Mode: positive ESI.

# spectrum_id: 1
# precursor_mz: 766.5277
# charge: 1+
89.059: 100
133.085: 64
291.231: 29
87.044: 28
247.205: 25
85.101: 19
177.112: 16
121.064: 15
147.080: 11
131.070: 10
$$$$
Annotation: [M+NH4]+ of C39H72O13; a weak lead is CCCCCCCCCc1ccc(OCCOCCOCCOCCOCCOCCOCCOCCOCCOCCOCCOCCO)cc1 or something close to it. It comes off at 5.5 min.
Structure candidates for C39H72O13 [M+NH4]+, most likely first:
- CCCCCCCCCc1ccc(OCCOCCOCCOCCOCCOCCOCCOCCOCCOCCOCCOCCO)cc1 33%
- CCCCCCC(C)(C)c1ccc(OCCOCCOCCOCCOCCOCCOCCOCCOCCOCCOCCOCCO)cc1 4%
- something else 63%
Fragment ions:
- 85.101 = C6H13+
- 87.044 = C4H7O2+
- 89.059 = C4H9O2+
- 121.064 = C8H9O+
- 131.070 = C6H11O3+
- 133.085 = C6H13O3+
- 147.080 = C10H11O+
- 177.112 = C8H17O4+
- 247.205 = C17H27O+
- 291.231 = C19H31O2+

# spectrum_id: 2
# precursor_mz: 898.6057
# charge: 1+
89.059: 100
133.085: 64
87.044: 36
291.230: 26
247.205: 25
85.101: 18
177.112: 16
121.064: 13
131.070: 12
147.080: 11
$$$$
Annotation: [M+NH4]+ of C45H84O16; a weak lead is CCCCCCCCCc1ccc(OCCOCCOCCOCCOCCOCCOCCOCCOCCOCCOCCOCCOCCOCCOCCO)cc1 or something close to it. It comes off at 5.5 min.
Structure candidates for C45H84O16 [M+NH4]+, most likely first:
- CCCCCCCCCc1ccc(OCCOCCOCCOCCOCCOCCOCCOCCOCCOCCOCCOCCOCCOCCOCCO)cc1 39%
- CCC(C)CCC(CC)c1ccc(OCCOCCOCCOCCOCCOCCOCCOCCOCCOCCOCCOCCOCCOCCOCCO)cc1 4%
- something else 57%
Fragment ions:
- 85.101 = C6H13+
- 87.044 = C4H7O2+
- 89.059 = C4H9O2+
- 121.064 = C8H9O+
- 131.070 = C6H11O3+
- 133.085 = C6H13O3+
- 147.080 = C10H11O+
- 177.112 = C8H17O4+
- 247.205 = C17H27O+
- 291.230 = C19H31O2+

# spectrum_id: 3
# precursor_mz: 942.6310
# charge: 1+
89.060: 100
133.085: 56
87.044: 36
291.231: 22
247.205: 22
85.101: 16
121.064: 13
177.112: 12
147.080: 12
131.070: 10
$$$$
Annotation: [M+NH4]+ of C47H88O17; a weak lead is CCCCCCCCCc1ccc(OCCOCCOCCOCCOCCOCCOCCOCCOCCOCCOCCOCCOCCOCCOCCOCCO)cc1 or something close to it. It comes off at 5.5 min.
Structure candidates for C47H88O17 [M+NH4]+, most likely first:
- CCCCCCCCCc1ccc(OCCOCCOCCOCCOCCOCCOCCOCCOCCOCCOCCOCCOCCOCCOCCOCCO)cc1 22%
- something else 78%
Fragment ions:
- 85.101 = C6H13+
- 87.044 = C4H7O2+
- 89.060 = C4H9O2+
- 121.064 = C8H9O+
- 131.070 = C6H11O3+
- 133.085 = C6H13O3+
- 147.080 = C10H11O+
- 177.112 = C8H17O4+
- 247.205 = C17H27O+
- 291.231 = C19H31O2+

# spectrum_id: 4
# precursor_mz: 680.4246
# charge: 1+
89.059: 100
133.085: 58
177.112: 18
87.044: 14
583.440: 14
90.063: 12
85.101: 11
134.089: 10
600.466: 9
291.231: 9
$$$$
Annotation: Likely formula C30H62O13S ([M+NH4]+, ion C30H66NO13S+). This scan alone may not settle the call. It comes off at 5.5 min.
Structure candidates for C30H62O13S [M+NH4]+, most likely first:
- CCCCCCCCCCCCOCCOCCOCCOCCOCCOCCOCCOCCOCCOS(=O)(=O)O 45%
- something else 55%
Fragment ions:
- 85.101 = C6H13+
- 87.044 = C4H7O2+
- 89.059 = C4H9O2+
- 133.085 = C6H13O3+
- 177.112 = C8H17O4+
- 291.231 = C19H31O2+
- 583.440 = C30H63O10+ (H3NO3S lost)

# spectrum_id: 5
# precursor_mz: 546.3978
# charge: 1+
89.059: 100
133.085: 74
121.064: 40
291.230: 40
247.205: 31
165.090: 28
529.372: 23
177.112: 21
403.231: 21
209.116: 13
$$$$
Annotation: [M+NH4]+ of C29H52O8; a weak lead is CCCCCCCCCc1ccc(OCCOCCOCCOCCOCCOCCOCCO)cc1 or something close to it. Class: Benzene and substituted derivatives. It comes off at 5.5 min.
Structure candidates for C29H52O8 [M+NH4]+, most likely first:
- CCCCCCCCCc1ccc(OCCOCCOCCOCCOCCOCCOCCO)cc1 22%
- CCCCCCC(C)(C)c1ccc(OCCOCCOCCOCCOCCOCCOCCO)cc1 18%
- something else 60%
Fragment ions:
- 121.064 = C8H9O+
- 165.090 = C10H13O2+
- 209.116 = C12H17O3+
- 247.205 = C17H27O+
- 291.230 = C19H31O2+
- 403.231 = C20H35O8+
- 529.372 = C29H53O8+ (NH3 lost)

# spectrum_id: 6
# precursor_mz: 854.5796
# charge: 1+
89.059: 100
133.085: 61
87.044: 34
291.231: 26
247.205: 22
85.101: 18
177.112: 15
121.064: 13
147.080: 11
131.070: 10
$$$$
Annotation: [M+NH4]+ of C43H80O15; a weak lead is CCCCCCCCCc1ccc(OCCOCCOCCOCCOCCOCCOCCOCCOCCOCCOCCOCCOCCOCCO)cc1 or something close to it. It comes off at 5.5 min.
Structure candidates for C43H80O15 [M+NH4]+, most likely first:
- CCCCCCCCCc1ccc(OCCOCCOCCOCCOCCOCCOCCOCCOCCOCCOCCOCCOCCOCCO)cc1 33%
- CCC(C)CCC(CC)c1ccc(OCCOCCOCCOCCOCCOCCOCCOCCOCCOCCOCCOCCOCCOCCO)cc1 6%
- CCCCCCC(C)(C)c1ccc(OCCOCCOCCOCCOCCOCCOCCOCCOCCOCCOCCOCCOCCOCCO)cc1 4%
- something else 57%
Fragment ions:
- 85.101 = C6H13+
- 87.044 = C4H7O2+
- 89.059 = C4H9O2+
- 121.064 = C8H9O+
- 131.070 = C6H11O3+
- 133.085 = C6H13O3+
- 147.080 = C10H11O+
- 177.112 = C8H17O4+
- 247.205 = C17H27O+
- 291.231 = C19H31O2+

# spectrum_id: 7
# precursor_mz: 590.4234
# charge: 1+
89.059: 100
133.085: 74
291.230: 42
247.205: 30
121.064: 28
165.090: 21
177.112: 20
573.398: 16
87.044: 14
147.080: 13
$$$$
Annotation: [M+NH4]+ of C31H56O9; a weak lead is CCCCCCCCCc1ccc(OCCOCCOCCOCCOCCOCCOCCOCCO)cc1 or something close to it. Class: Phenol ethers. It comes off at 5.5 min.
Structure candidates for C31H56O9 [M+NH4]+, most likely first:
- CCCCCCCCCc1ccc(OCCOCCOCCOCCOCCOCCOCCOCCO)cc1 30%
- CCCCCCC(C)(C)c1ccc(OCCOCCOCCOCCOCCOCCOCCOCCO)cc1 20%
- something else 50%
Fragment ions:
- 87.044 = C4H7O2+
- 121.064 = C8H9O+
- 147.080 = C10H11O+
- 165.090 = C10H13O2+
- 247.205 = C17H27O+
- 291.230 = C19H31O2+
- 573.398 = C31H57O9+ (NH3 lost)

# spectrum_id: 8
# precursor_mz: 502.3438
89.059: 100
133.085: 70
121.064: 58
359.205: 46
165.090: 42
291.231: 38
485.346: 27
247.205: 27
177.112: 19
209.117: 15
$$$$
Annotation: Small ions: 89.059 C4H9O2+. Commonly read as 89.059 (polyethylene glycol unit), though other structures fit. It comes off at 5.5 min.

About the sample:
Organism: Homo sapiens
Instrument: Q Exactive
Run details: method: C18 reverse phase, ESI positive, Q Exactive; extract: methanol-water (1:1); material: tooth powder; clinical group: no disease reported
Data set: phase2 1000 teeth
Tags: Teeth, Stains
